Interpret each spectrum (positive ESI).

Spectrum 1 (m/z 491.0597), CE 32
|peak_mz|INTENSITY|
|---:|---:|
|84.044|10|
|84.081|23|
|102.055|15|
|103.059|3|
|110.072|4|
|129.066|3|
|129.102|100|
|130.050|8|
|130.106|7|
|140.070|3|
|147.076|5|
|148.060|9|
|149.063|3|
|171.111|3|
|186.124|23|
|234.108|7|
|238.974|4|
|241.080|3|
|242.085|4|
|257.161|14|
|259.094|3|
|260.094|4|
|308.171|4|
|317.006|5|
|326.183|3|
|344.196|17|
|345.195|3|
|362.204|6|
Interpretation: By mass alone: 130.050 C5H8NO3+, 129.102 C6H13N2O+, 102.055 C4H8NO2+, 84.081 C5H10N+, 84.044 C4H6NO+. tR 3.6 min.

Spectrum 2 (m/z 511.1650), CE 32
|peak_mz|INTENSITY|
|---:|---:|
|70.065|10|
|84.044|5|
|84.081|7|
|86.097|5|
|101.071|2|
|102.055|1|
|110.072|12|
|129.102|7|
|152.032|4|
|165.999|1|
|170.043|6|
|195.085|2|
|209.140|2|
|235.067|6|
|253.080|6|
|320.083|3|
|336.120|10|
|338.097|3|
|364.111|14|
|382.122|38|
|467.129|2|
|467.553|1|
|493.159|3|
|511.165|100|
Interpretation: Ion C19H28N4NaO11+, likely [M+Na]+ of C19H28N4O11; structure open. Another ion of the same compound would help confirm this. The spectrum may be mixed. tR 3.6 min.
Peak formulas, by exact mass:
- 70.065 C4H8N+
- 84.044 C4H6NO+
- 84.081 C5H10N+
- 86.097 C5H12N+
- 101.071 C4H9N2O+
- 110.072 C5H8N3+
- 129.102 C6H13N2O+
- 152.032 C5H7NNaO3+
- 170.043 C5H9NNaO4+
- 195.085 C6H12N4NaO2+
- 209.140 C10H17N4O+
- 235.067 C6H11N4O6+
- 253.080 C9H14N2NaO5+
- 338.097 C12H17N3NaO7+
- 364.111 C14H19N3NaO7+
- 382.122 C14H21N3NaO8+
- 467.129 C18H24N2NaO11+ loss of CH4N2
- 511.165 C19H28N4NaO11+ precursor

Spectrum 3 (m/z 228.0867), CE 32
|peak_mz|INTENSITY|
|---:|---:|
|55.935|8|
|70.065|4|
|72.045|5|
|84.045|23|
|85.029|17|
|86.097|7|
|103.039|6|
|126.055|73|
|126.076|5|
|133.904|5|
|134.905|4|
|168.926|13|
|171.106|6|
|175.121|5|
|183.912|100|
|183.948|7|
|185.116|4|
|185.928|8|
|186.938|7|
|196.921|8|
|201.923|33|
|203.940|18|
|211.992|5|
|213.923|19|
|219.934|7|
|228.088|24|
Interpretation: By mass alone: 126.055 C6H8NO2+, 103.039 C4H7O3+, 86.097 C5H12N+, 85.029 C4H5O2+, 84.045 C4H6NO+. tR 3.6 min.

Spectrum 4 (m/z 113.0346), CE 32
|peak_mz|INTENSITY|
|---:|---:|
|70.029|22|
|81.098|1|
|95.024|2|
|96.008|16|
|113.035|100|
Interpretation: [M+H]+ of C4H4N2O2; probably Uracil, O=c1cc[nH]c(=O)[nH]1 or a near isomer. Likely class: Diazines. tR 3.6 min.
Peak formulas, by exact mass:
- 70.029 C3H4NO+ loss of HNCO
- 95.024 C4H3N2O+ loss of H2O
- 96.008 C4H2NO2+ loss of NH3
- 113.035 C4H5N2O2+ precursor
Candidates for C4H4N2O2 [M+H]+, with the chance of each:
- 0.20 Uracil, O=c1cc[nH]c(=O)[nH]1
- 0.80 not listed

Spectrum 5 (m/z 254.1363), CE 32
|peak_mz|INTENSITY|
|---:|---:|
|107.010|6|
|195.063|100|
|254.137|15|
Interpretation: Ion C11H21NNaO4+, likely [M+Na]+ of C11H21NO4; structure open. tR 3.6 min.
Peak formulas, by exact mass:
- 107.010 C4H4NaO2+
- 195.063 C8H12NaO4+ loss of C3H9N
- 254.137 C11H21NNaO4+ precursor

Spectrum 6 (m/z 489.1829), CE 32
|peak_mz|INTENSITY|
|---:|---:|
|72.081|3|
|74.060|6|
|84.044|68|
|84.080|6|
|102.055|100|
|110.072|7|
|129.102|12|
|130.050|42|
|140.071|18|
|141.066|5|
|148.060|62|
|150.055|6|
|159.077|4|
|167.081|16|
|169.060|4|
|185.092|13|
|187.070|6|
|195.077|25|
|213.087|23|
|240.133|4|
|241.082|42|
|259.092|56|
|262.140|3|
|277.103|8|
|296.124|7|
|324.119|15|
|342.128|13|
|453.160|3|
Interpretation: Ion C19H29N4O11+, likely [M+H]+ of C19H28N4O11; structure open. tR 3.6 min.
Peak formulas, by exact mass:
- 74.060 C3H8NO+
- 84.044 C4H6NO+
- 84.080 C5H10N+
- 102.055 C4H8NO2+
- 110.072 C5H8N3+
- 129.102 C6H13N2O+
- 130.050 C5H8NO3+
- 140.071 C7H10NO2+
- 141.066 C6H9N2O2+
- 148.060 C5H10NO4+
- 150.055 C8H8NO2+
- 167.081 C8H11N2O2+
- 185.092 C8H13N2O3+
- 195.077 C9H11N2O3+
- 213.087 C9H13N2O4+
- 241.082 C10H13N2O5+
- 259.092 C10H15N2O6+
- 277.103 C10H17N2O7+
- 296.124 C13H18N3O5+
- 324.119 C14H18N3O6+
Candidates, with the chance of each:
- 0.08 CC(O)C(NC(=O)C1CCC(=O)N1)C(=O)NC(CCC(=O)O)C(=O)NC(CCC(=O)O)C(=O)O as [M+H]+ (in silico)
- 0.04 CC(O)C(NC(=O)C(N)CCC(=O)O)C(=O)NC(CCC(=O)O)C(=O)NC(CCC(=O)O)C(=O)O as [M+H-H2O]+ (in silico)
- 0.88 not listed

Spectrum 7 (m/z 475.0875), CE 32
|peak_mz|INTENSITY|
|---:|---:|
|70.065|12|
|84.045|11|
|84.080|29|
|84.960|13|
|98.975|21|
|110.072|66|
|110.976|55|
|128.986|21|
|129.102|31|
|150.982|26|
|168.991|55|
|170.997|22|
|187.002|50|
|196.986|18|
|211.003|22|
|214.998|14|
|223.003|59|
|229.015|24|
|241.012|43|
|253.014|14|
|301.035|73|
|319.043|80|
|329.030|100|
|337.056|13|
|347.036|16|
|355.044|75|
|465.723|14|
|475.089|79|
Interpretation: Mass differences fit C6H10O4 to 329.030, C12H20O10 to 150.982. By mass alone: 129.102 C6H13N2O+, 110.072 C5H8N3+, 84.080 C5H10N+, 84.045 C4H6NO+, 70.065 C4H8N+. tR 3.6 min.

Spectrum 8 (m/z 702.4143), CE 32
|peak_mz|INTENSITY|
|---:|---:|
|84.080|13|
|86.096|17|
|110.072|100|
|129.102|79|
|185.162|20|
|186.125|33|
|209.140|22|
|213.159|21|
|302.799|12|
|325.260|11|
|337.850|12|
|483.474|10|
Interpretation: By mass alone: 129.102 C6H13N2O+, 110.072 C5H8N3+, 86.096 C5H12N+, 84.080 C5H10N+. tR 3.6 min.

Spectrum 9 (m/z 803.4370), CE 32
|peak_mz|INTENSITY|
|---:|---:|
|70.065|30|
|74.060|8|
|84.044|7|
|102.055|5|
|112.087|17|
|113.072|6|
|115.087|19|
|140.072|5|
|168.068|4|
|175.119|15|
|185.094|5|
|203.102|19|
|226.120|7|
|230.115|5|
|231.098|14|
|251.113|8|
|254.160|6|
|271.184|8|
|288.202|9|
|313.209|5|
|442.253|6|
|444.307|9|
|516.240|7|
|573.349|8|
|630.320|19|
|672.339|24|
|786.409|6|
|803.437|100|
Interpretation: By mass alone: 115.087 C5H11N2O+, 113.072 C5H9N2O+, 112.087 C5H10N3+, 102.055 C4H8NO2+, 84.044 C4H6NO+, 74.060 C3H8NO+, 70.065 C4H8N+. tR 3.6 min.

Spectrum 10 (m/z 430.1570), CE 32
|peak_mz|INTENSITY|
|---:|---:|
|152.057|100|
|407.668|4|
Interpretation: Ion C16H24N5O9+, likely [M+H]+ of C16H23N5O9; structure open. tR 3.6 min.
Peak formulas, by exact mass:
- 152.057 C5H6N5O+

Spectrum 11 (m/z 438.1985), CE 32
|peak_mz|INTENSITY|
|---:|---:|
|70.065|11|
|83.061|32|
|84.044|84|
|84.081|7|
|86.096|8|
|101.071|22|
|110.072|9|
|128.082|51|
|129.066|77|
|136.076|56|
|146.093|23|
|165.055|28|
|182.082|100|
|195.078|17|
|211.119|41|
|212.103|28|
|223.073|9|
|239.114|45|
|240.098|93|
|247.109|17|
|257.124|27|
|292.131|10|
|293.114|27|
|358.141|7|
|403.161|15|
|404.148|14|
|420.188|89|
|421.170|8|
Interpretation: Tentatively NC(=O)CCC(N)C(=O)NC(CCC(N)=O)C(=O)NC(Cc1ccc(O)cc1)C(=O)O or a related isomer (C19H27N5O7, [M+H]+). tR 3.6 min.
Peak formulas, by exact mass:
- 70.065 C4H8N+
- 83.061 C4H7N2+
- 84.044 C4H6NO+
- 84.081 C5H10N+
- 86.096 C5H12N+
- 101.071 C4H9N2O+
- 110.072 C5H8N3+
- 128.082 C5H10N3O+
- 129.066 C5H9N2O2+
- 136.076 C8H10NO+
- 146.093 C5H12N3O2+
- 165.055 C9H9O3+
- 182.082 C9H12NO3+
- 211.119 C9H15N4O2+
- 212.103 C9H14N3O3+
- 240.098 C10H14N3O4+
- 247.109 C13H15N2O3+
- 257.124 C10H17N4O4+
- 292.131 C16H20O5+•
- 293.114 C14H17N2O5+
- 403.161 C19H23N4O6+ loss of H2O + NH3
- 420.188 C19H26N5O6+ loss of H2O
Candidates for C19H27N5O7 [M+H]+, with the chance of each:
- 0.65 NC(=O)CCC(N)C(=O)NC(CCC(N)=O)C(=O)NC(Cc1ccc(O)cc1)C(=O)O
- 0.35 not listed

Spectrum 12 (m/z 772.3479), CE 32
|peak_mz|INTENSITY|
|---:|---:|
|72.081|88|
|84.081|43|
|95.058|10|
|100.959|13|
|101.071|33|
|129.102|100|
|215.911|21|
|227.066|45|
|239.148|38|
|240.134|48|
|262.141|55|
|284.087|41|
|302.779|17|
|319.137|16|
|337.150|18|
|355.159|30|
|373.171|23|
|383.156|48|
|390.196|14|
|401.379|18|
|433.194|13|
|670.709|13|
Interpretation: Ion C31H50N9O14+, likely [M+H]+ of C31H49N9O14; structure open. tR 3.6 min.
Peak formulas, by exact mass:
- 72.081 C4H10N+
- 84.081 C5H10N+
- 101.071 C4H9N2O+
- 129.102 C6H13N2O+
- 227.066 C9H11N2O5+
- 240.134 C11H18N3O3+
- 284.087 C11H14N3O6+
- 319.137 C10H19N6O6+
Candidates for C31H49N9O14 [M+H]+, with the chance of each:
- 0.15 CC(C)C(NC(=O)CNC(=O)C(CC(=O)O)NC(=O)C1CCC(=O)N1)C(=O)NC(CCC(N)=O)C(=O)NC(CCCCN)C(=O)NC(CC(=O)O)C(=O)O (in silico)
- 0.85 not listed

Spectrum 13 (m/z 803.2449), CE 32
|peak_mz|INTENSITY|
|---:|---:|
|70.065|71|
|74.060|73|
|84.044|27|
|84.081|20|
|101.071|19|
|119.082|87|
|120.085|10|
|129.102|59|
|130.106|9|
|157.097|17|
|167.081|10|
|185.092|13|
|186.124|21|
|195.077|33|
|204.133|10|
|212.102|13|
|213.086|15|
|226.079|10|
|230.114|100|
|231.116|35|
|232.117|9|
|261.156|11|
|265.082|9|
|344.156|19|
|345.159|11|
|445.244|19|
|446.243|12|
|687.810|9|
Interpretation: By mass alone: 157.097 C7H13N2O2+, 129.102 C6H13N2O+, 119.082 C4H11N2O2+, 101.071 C4H9N2O+, 84.081 C5H10N+, 84.044 C4H6NO+, 74.060 C3H8NO+, 70.065 C4H8N+. The spectrum may be mixed. tR 3.6 min.

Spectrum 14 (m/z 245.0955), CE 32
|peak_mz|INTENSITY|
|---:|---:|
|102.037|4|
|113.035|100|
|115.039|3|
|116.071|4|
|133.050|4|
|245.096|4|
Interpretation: Best ion formula, uncertain: C10H17N2O3S+. The spectrum may be mixed. tR 3.5 min.
Peak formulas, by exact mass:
- 113.035 C4H5N2O2+
- 245.096 C10H17N2O3S+ precursor

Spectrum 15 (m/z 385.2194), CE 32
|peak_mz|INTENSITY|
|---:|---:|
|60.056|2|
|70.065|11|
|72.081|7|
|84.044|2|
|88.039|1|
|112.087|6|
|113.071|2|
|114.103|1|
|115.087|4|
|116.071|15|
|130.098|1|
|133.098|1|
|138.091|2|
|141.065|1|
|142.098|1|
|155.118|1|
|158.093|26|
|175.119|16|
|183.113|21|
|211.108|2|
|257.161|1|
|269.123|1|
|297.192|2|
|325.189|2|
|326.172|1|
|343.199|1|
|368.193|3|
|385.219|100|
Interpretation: Ion C16H29N6O5+, likely [M+H]+ of C16H28N6O5; structure open. Likely class: Polypeptides. The spectrum may be mixed. tR 3.5 min.
Peak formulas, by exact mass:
- 70.065 C4H8N+
- 72.081 C4H10N+
- 84.044 C4H6NO+
- 112.087 C5H10N3+
- 113.071 C5H9N2O+
- 115.087 C5H11N2O+
- 116.071 C5H10NO2+
- 130.098 C5H12N3O+
- 138.091 C8H12NO+
- 142.098 C6H12N3O+
- 155.118 C8H15N2O+
- 158.093 C6H12N3O2+
- 175.119 C6H15N4O2+
- 183.113 C9H15N2O2+
- 211.108 C10H15N2O3+
- 257.161 C11H21N4O3+
- 297.192 C14H25N4O3+ loss of C2H4N2O2
- 368.193 C16H26N5O5+ loss of NH3
- 385.219 C16H29N6O5+ precursor
Candidates, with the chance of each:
- 0.44 PyroGlu-Val-Arg, CC(C)C(NC(=O)C1CCC(=O)N1)C(=O)NC(CCCN=C(N)N)C(=O)O as [M+H]+
- 0.13 glutamylvalylarginine, CC(C)C(NC(=O)C(N)CCC(=O)O)C(=O)NC(CCCN=C(N)N)C(=O)O as [M+H-H2O]+
- 0.43 not listed

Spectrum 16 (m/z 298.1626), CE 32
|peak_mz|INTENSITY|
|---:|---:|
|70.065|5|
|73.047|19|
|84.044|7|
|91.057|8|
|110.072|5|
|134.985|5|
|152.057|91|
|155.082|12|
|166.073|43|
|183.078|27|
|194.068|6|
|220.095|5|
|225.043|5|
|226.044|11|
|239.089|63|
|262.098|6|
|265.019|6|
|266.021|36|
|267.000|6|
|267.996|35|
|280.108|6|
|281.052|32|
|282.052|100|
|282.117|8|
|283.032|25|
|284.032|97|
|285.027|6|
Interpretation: Composition C13H25NNaO5+; not identified further. Another ion of the same compound would help confirm this. Much of the strong signal is not assigned to this ion. The spectrum may be mixed. tR 3.6 min.

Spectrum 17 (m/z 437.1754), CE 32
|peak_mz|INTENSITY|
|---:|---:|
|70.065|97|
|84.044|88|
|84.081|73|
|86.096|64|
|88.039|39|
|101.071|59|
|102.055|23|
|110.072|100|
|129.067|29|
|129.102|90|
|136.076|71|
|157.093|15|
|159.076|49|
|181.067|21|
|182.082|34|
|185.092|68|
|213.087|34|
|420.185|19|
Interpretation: By mass alone: 159.076 C6H11N2O3+, 136.076 C8H10NO+, 129.102 C6H13N2O+, 110.072 C5H8N3+, 102.055 C4H8NO2+, 101.071 C4H9N2O+, 88.039 C3H6NO2+, 86.096 C5H12N+, 84.081 C5H10N+, 84.044 C4H6NO+, 70.065 C4H8N+. tR 3.6 min.

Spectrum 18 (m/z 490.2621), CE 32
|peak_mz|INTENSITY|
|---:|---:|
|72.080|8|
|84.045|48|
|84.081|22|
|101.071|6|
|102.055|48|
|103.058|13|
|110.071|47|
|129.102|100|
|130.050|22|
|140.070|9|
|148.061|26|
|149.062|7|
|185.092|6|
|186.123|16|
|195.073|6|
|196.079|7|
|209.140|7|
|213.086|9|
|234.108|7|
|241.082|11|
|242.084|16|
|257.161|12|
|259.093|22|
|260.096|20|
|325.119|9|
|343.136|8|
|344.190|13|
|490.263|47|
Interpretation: Ion C19H36N7O8+, likely [M+H]+ of C19H35N7O8; structure open. Likely class: Polypeptides. A better scan would help confirm this. The spectrum may be mixed. tR 3.6 min.
Peak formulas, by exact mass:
- 72.080 C4H10N+
- 84.045 C4H6NO+
- 84.081 C5H10N+
- 101.071 C4H9N2O+
- 102.055 C4H8NO2+
- 110.071 C5H8N3+
- 129.102 C6H13N2O+
- 130.050 C5H8NO3+
- 140.070 C7H10NO2+
- 148.061 C5H10NO4+
- 185.092 C8H13N2O3+
- 186.123 C8H16N3O2+
- 195.073 C4H11N4O5+
- 209.140 C10H17N4O+
- 234.108 C8H16N3O5+
- 241.082 C10H13N2O5+
- 257.161 C11H21N4O3+
- 259.093 C10H15N2O6+
- 343.136 C12H19N6O6+
- 344.190 C9H26N7O7+
- 490.263 C19H36N7O8+ precursor

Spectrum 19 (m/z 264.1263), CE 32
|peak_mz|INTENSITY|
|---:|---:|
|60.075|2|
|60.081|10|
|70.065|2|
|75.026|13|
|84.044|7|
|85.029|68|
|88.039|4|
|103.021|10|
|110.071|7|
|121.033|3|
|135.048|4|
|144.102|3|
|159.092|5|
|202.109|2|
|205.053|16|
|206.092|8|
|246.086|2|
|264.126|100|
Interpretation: Composition C11H22NO4S+; not identified further. Likely class: Fatty Acyls. tR 3.6 min.
Peak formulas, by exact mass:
- 60.081 C3H10N+
- 75.026 C3H7S+
- 84.044 C4H6NO+
- 85.029 C4H5O2+
- 88.039 C3H6NO2+
- 103.021 C4H7OS+
- 121.033 C4H9O2S+
- 135.048 C5H11O2S+
- 144.102 C7H14NO2+
- 205.053 C8H13O4S+ loss of C3H9N
- 264.126 C11H22NO4S+ precursor
Candidates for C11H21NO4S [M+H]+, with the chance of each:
- 0.30 CSCCC(=O)OC(CC(=O)[O-])C[N+](C)(C)C
- 0.70 not listed

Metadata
MS platform: Thermo Q Exactive HF-X Orbitrap
Study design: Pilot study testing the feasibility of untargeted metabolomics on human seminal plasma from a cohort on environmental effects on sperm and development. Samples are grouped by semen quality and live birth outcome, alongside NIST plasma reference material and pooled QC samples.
Run type: pooled QC
This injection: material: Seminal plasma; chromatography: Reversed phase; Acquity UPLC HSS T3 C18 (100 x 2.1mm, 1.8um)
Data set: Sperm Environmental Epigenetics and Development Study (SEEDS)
